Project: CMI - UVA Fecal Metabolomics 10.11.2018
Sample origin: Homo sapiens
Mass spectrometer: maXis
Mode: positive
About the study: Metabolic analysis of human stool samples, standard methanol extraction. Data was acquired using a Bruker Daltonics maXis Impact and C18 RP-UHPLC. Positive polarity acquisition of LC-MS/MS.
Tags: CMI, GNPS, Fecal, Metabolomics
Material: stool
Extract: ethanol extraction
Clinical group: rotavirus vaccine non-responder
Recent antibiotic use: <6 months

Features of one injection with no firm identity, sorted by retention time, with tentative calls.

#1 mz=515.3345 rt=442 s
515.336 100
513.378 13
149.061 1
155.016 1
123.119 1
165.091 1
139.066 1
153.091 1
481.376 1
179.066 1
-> Composition C29H48NaO6+; not identified further. This ion alone may not settle the call.

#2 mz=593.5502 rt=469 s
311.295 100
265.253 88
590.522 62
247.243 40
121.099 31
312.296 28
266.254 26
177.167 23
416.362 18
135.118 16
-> Tentative composition C38H73O4+.

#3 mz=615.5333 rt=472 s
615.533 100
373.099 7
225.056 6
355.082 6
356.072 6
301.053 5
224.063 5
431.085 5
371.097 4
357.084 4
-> Tentative composition C38H72NaO4+. This ion alone may not settle the call.

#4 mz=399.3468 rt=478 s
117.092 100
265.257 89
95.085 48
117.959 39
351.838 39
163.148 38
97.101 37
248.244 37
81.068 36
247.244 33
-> Tentative composition C24H47O4+. Much of the strong signal is not assigned to this ion.

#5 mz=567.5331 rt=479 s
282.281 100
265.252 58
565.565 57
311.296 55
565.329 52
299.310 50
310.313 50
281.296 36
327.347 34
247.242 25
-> Tentative composition C36H71O4+. This scan alone may not settle the call. Much of the strong signal is not assigned to this ion.

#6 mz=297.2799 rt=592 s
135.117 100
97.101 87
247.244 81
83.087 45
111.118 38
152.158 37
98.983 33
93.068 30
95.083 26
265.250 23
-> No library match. No formula scored well.
